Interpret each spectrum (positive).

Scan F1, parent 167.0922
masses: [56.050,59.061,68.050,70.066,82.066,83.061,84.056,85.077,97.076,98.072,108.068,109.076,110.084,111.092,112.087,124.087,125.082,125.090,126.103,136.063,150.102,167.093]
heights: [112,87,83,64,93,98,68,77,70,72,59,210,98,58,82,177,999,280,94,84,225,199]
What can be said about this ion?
C7H11N4O+; most likely C7H10N4O as [M+H]+. No structure assigned. Class: Organonitrogen compounds. RT 1224 s.
Structure candidates for C7H10N4O [M+H]+, most likely first: CC(=O)Nc1nc(C)nc(C)n1 (in silico) 0.09; CC(=O)Nc1nnc(C)c(C)n1 (in silico) 0.05; N-(4-amino-2-methylpyrimidin-5-yl)acetamide, CC(=O)Nc1cnc(C)nc1N 0.04; other 0.82
Fragment ions: 56.050 C3H6N+ (loss of C4H5N3O); 59.061 C2H7N2+ (loss of C5H4N2O); 68.050 C4H6N+ (loss of C3H5N3O); 70.066 C4H8N+ (loss of C3H3N3O); 82.066 C5H8N+ (loss of C2H3N3O); 83.061 C4H7N2+ (loss of C3H4N2O); 84.056 C3H6N3+ (loss of C4H5NO); 85.077 C4H9N2+ (loss of C3H2N2O); 97.076 C5H9N2+ (loss of C2H2N2O); 98.072 C4H8N3+ (loss of C3H3NO); 109.076 C6H9N2+ (loss of CH2N2O); 111.092 C6H11N2+ (loss of CN2O); 112.087 C5H10N3+ (loss of C2HNO); 124.087 C6H10N3+ (loss of HNCO); 125.082 C5H9N4+ (loss of C2H2O); 167.093 precursor

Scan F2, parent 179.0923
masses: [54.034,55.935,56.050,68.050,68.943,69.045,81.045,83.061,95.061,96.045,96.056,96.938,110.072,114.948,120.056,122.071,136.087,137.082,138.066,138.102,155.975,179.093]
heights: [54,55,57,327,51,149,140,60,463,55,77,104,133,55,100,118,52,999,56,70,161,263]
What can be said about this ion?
Ion formula C8H11N4O+; adduct and structure open. A better scan would help confirm this. RT 1226 s.
Fragment ions: 54.034 C3H4N+ (loss of C5H7N3O); 56.050 C3H6N+ (loss of C5H5N3O); 68.050 C4H6N+ (loss of C4H5N3O); 69.045 C3H5N2+ (loss of C5H6N2O); 81.045 C4H5N2+ (loss of C4H6N2O); 83.061 C4H7N2+ (loss of C4H4N2O); 95.061 C5H7N2+ (loss of C3H4N2O); 96.045 C5H6NO+ (loss of C3H5N3); 96.056 C4H6N3+ (loss of C4H5NO); 110.072 C5H8N3+ (loss of C3H3NO); 120.056 C6H6N3+ (loss of C2H5NO); 122.071 C6H8N3+ (loss of C2H3NO); 136.087 C7H10N3+ (loss of HNCO); 137.082 C6H9N4+ (loss of C2H2O); 138.066 C6H8N3O+ (loss of C2H3N); 179.093 precursor

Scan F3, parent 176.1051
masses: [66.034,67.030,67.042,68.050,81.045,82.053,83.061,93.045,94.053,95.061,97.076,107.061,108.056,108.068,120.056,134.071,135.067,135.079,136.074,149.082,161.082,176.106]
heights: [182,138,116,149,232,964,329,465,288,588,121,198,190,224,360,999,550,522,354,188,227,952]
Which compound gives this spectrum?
By mass alone: 134.071 C7H8N3+, 120.056 C6H6N3+, 108.056 C5H6N3+, 107.061 C6H7N2+, 97.076 C5H9N2+, 83.061 C4H7N2+, 68.050 C4H6N+, 66.034 C4H4N+. RT 1228 s.

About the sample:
Sample origin: Arabidopsis thaliana
Instrument: Q Exactive
Preparation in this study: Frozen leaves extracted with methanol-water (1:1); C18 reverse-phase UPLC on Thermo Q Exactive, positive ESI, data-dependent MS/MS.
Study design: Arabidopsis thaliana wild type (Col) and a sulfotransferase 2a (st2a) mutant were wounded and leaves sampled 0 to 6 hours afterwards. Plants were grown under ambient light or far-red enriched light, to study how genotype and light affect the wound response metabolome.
Treatment: wounding
Material: leaves
Time: 0 h after wounding
Extract: methanol-water (1:1)
Genotype: sulfotransferase 2a mutant
Method: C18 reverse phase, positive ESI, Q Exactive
Setting: far-red enriched light
Dataset: Athaliana WT mutant 0-6h positive mode
